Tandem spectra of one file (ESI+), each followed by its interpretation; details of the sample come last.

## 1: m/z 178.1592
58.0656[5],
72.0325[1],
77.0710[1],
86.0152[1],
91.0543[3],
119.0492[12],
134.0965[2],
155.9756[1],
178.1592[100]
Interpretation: Best ion formula, uncertain: C12H20N+. It comes off at 2.1 min.

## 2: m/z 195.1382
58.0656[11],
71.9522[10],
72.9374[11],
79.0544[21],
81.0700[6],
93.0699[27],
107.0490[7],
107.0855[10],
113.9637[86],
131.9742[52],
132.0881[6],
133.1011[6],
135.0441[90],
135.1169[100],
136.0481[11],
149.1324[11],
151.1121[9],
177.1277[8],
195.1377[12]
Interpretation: Ion C12H19O2+, likely [M+H]+ of C12H18O2; structure open. It comes off at 2.7 min.

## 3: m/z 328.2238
70.0654[97] (C4H8N+),
72.0811[22] (C4H10N+),
86.0965[7] (C5H12N+),
109.8642[5],
182.1797[5],
197.1291[10] (C10H17N2O2+ (C6H13NO2 lost)),
229.1548[100] (C11H21N2O3+ (C5H9NO lost)),
299.2184[10],
328.2211[9] (C16H30N3O4+ precursor)
Interpretation: Tentatively Diprotin B, CC(C)CC(NC(=O)C1CCCN1C(=O)C(N)C(C)C)C(=O)O or a related isomer (C16H29N3O4, [M+H]+). It comes off at 2.3 min.
Chance of each structure for C16H29N3O4 [M+H]+: Diprotin B, CC(C)CC(NC(=O)C1CCCN1C(=O)C(N)C(C)C)C(=O)O: 0.30 | CCC(C)C(NC(=O)C1CCCN1C(=O)C(N)C(C)C)C(=O)O: 0.11 | none of these: 0.59

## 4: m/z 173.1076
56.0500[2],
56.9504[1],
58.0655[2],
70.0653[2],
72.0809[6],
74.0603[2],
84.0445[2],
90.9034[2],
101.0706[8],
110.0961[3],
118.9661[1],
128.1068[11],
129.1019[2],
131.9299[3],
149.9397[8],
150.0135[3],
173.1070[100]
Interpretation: Likely inorganic or metal-containing ion. This scan alone may not settle the call. It comes off at 2.1 min.

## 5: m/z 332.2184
70.0655[5] (C4H8N+),
72.0811[100] (C4H10N+),
74.0603[39] (C3H8NO+),
84.0809[5] (C5H10N+),
86.0967[17] (C5H12N+),
111.0918[4] (C6H11N2+),
120.0808[6] (C8H10N+),
128.1069[36] (C7H14NO+),
129.1021[6] (C6H13N2O+),
132.1020[14] (C6H14NO2+),
173.1285[63] (C8H17N2O2+ (C7H13NO3 lost)),
187.1442[9] (C9H19N2O2+ (C6H11NO3 lost)),
201.1229[39] (C9H17N2O3+ (C6H13NO2 lost)),
202.1255[5],
233.1501[42] (C10H21N2O4+ (C5H9NO lost)),
243.1342[5] (C11H19N2O4+ (C4H11NO lost))
Interpretation: Ion C15H30N3O5+, likely [M+H]+ of C15H29N3O5; structure open. It comes off at 2.4 min.
Chance of each structure for C15H29N3O5 [M+H]+: Val-Thr-Leu, CC(C)CC(NC(=O)C(NC(=O)C(N)C(C)C)C(C)O)C(=O)O: 0.16 | Val-Thr-Ile, CCC(C)C(NC(=O)C(NC(=O)C(N)C(C)C)C(C)O)C(=O)O: 0.06 | none of these: 0.78

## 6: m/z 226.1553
86.0965[14] (C5H12N+ (C6H8N2O2 lost)),
97.0280[4] (C5H5O2+ (C6H15N3 lost)),
113.0706[7] (C5H9N2O+ (C6H11NO lost)),
156.0768[100] (C6H10N3O2+ (C5H10 lost)),
157.0608[34]
Interpretation: Best ion formula, uncertain: C11H20N3O2+. Another ion of the same compound would help confirm this. It comes off at 2.6 min.

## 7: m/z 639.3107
83.0606[4] (C4H7N2+),
86.0968[6] (C5H12N+),
110.0714[42] (C5H8N3+),
122.0708[4] (C6H8N3+),
152.0825[5] (C7H10N3O+),
162.0654[4] (C8H8N3O+),
166.0611[8] (C7H8N3O2+),
167.0927[13] (C7H11N4O+),
179.0930[5] (C8H11N4O+),
195.0874[8],
197.1031[17] (C8H13N4O2+),
208.0717[29] (C9H10N3O3+),
225.0983[100] (C9H13N4O3+),
338.1850[13],
453.2124[6]
Interpretation: Best ion formula, uncertain: C27H43N8O10+. It comes off at 2.3 min.

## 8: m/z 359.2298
70.0655[47] (C4H8N+),
77.9238[6],
84.0812[11] (C5H10N+),
86.0965[100] (C5H12N+),
100.0289[7],
104.0532[15],
129.1030[8] (C6H13N2O+),
132.1024[7] (C6H14NO2+),
141.1020[9] (C7H13N2O+),
155.1188[25] (C8H15N2O+),
183.1133[16] (C9H15N2O2+ (C7H16N2O3 lost)),
198.0983[6],
200.1392[81] (C9H18N3O2+ (C7H13NO3 lost)),
228.1364[12],
229.1540[48] (C11H21N2O3+ (C5H10N2O2 lost)),
250.9164[7]
Interpretation: Tentatively Asn-Ile-Leu, CCC(C)C(NC(=O)C(N)CC(N)=O)C(=O)NC(CC(C)C)C(=O)O or a related isomer (C16H30N4O5, [M+H]+). Likely class: Polypeptides. It comes off at 2.6 min.

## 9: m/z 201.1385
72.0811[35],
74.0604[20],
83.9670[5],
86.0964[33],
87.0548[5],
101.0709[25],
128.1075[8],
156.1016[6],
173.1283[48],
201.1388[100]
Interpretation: Ion formula C13H17N2+; adduct and structure open. This scan alone may not settle the call. It comes off at 2.2 min.

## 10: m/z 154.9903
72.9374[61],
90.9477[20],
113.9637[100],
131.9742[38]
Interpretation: Likely inorganic or metal-containing ion. It comes off at 2.2 min.

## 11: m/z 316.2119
54.0277[4],
62.0604[5] (C2H8NO+),
84.0811[8] (C5H10N+),
102.0914[100] (C5H12NO+),
123.1173[37] (C9H15+ (C7H15NO5 lost)),
164.9028[6],
316.2102[37] (C16H30NO5+ precursor)
Interpretation: Ion C16H30NO5+, likely [M+H]+ of C16H29NO5; structure open. Likely class: Fatty Acyls. It comes off at 2.1 min.
Chance of each structure for C16H29NO5 [M+H]+: COC(=O)CCC(=O)OCCN1C(C)(C)CC(O)CC1(C)C: 0.11 | CC1(C)CC(OC(=O)CCCC(=O)O)CC(C)(C)N1CCO (in silico): 0.03 | COC(=O)CCC(=O)OC1CC(C)(C)N(CCO)C(C)(C)C1 (in silico): 0.03 | none of these: 0.83

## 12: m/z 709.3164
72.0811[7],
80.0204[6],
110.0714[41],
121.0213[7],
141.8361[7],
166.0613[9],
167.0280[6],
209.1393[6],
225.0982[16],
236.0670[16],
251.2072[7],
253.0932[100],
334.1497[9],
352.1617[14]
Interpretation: Fragments with one fitting formula: 110.0714 C5H8N3+, 72.0811 C4H10N+. Formula: undetermined. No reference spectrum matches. It comes off at 2.5 min.

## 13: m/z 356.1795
70.0654[1] (C4H8N+),
72.0811[1] (C4H10N+),
82.0267[1] (C2H5NNaO+),
168.0991[4] (C7H15NNaO2+ (C7H12N2O4 lost)),
211.0661[1],
225.1211[2] (C9H18N2NaO3+ (C5H9NO3 lost)),
251.1357[2],
269.1468[7] (C11H22N2NaO4+ (C3H5NO2 lost)),
282.1415[3] (C11H21N3NaO4+ (C3H6O2 lost)),
294.1668[1],
294.2040[1],
308.1572[2] (C13H23N3NaO4+ (CH4O2 lost)),
312.1523[7] (C12H23N3NaO5+ (C2H4O lost)),
326.1685[11] (C13H25N3NaO5+ (CH2O lost)),
338.1677[2] (C14H25N3NaO5+ (H2O lost)),
350.3412[1],
356.1792[100] (C14H27N3NaO6+ precursor)
Interpretation: Ion C14H27N3NaO6+, likely [M+Na]+ of C14H27N3O6; structure open. It comes off at 2.3 min.

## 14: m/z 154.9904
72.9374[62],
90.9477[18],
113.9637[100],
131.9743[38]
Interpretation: Likely inorganic or metal-containing ion. It comes off at 2.6 min.

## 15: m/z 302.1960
55.0546[7] (C4H7+),
60.8968[5],
60.9341[5],
72.0811[6] (C4H10N+),
84.0812[9] (C5H10N+),
86.0964[25] (C5H12N+),
100.0759[12] (C5H10NO+),
101.0597[8] (C5H9O2+),
112.0755[46] (C6H10NO+ (C9H18O4 lost)),
140.0708[46] (C7H10NO2+ (C8H18O3 lost)),
163.2030[6],
238.1814[9],
266.1750[27] (C15H24NO3+ (2 H2O lost)),
287.0643[6],
302.1975[100] (C15H28NO5+ precursor)
Interpretation: Ion C15H28NO5+, likely [M+H]+ of C15H27NO5; structure open. It comes off at 2.6 min.

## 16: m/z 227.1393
86.0965[37] (C5H12N+ (C6H7NO3 lost)),
90.9771[5],
97.0288[5] (C5H5O2+ (C6H14N2O lost)),
114.0552[7] (C5H8NO2+ (C6H11NO lost)),
129.0660[8] (C5H9N2O2+ (C6H10O lost)),
157.0609[100] (C6H9N2O3+ (C5H10 lost))
Interpretation: Likely pentobarbital, CCCC(C)C1(CC)C(=O)NC(=O)NC1=O (C11H18N2O3, [M+H]+). It comes off at 2.4 min.
Chance of each structure for C11H18N2O3 [M+H]+: pentobarbital, CCCC(C)C1(CC)C(=O)NC(=O)NC1=O: 0.76 | 5-ethyl-5-pentan-3-yl-1,3-diazinane-2,4,6-trione, CCC(CC)C1(CC)C(=O)NC(=O)NC1=O: 0.05 | none of these: 0.19

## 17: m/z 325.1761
55.0548[3] (C4H7+),
83.0495[2] (C5H7O+),
86.0967[1] (C5H12N+),
101.0598[3] (C5H9O2+),
124.0635[1],
125.0712[1] (C6H9N2O+),
126.0551[1] (C6H8NO2+ (C10H17NO3 lost)),
207.1129[10] (C11H15N2O2+ (C5H10O3 lost)),
225.1236[11] (C11H17N2O3+ (C5H8O2 lost)),
307.1658[6] (C16H23N2O4+ (H2O lost)),
308.1673[1],
325.1758[100] (C16H25N2O5+ precursor)
Interpretation: Best ion formula, uncertain: C16H25N2O5+. This scan alone may not settle the call. It comes off at 2.4 min.

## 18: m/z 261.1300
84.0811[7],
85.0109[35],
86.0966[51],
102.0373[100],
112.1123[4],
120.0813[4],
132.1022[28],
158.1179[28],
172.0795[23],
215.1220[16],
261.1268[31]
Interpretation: Formula: undetermined. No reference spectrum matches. It comes off at 2.4 min.

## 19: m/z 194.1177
58.0656[19] (C3H8N+ (C8H8O2 lost)),
135.0440[64] (C8H7O2+ (C3H9N lost)),
194.1175[100] (C11H16NO2+ precursor)
Interpretation: [M]+ of C11H16NO2; best candidate, uncertain: (4-carboxyphenyl)methyl-trimethylazanium, C[N+](C)(C)Cc1ccc(C(=O)O)cc1. It comes off at 2.2 min.
Chance of each structure for C11H16NO2 [M]+: (4-carboxyphenyl)methyl-trimethylazanium, C[N+](C)(C)Cc1ccc(C(=O)O)cc1: 0.58 | (3-carboxyphenyl)methyl-trimethylazanium, C[N+](C)(C)Cc1cccc(C(=O)O)c1: 0.06 | none of these: 0.36

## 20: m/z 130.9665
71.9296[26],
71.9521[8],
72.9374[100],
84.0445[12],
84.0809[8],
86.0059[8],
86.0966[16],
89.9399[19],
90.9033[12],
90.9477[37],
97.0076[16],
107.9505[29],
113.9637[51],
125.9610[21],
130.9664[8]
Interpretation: Likely inorganic or metal-containing ion. It comes off at 2.3 min.

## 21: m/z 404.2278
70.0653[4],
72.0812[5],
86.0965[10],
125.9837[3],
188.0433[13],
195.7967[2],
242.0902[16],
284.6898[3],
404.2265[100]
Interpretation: Fragments with one fitting formula: 86.0965 C5H12N+, 72.0812 C4H10N+, 70.0653 C4H8N+. Formula: undetermined. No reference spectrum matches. It comes off at 2.4 min.

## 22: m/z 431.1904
57.9713[6],
64.0616[7],
70.0656[15] (C4H8N+),
84.0809[13] (C5H10N+),
86.0964[52] (C5H12N+),
102.0640[8],
256.1315[7] (C14H19NNaO2+ (C5H9N3O4 lost)),
334.7988[8],
387.1640[13] (C17H24N4NaO5+ (C2H4O lost)),
428.1443[9],
431.1890[100] (C19H28N4NaO6+ precursor)
Interpretation: Best ion formula, uncertain: C19H28N4NaO6+. Another ion of the same compound would help confirm this. It comes off at 2.5 min.

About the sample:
Organism: Rattus norvegicus
Acquired on: Q Exactive
Extract: 50% MeOH
Material: cecum
Method: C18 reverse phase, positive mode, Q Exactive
Setting: site NY
Data set: CMI - SEED - Cecum Metabolomics
Tags: rat, cecum, SEED, CMI
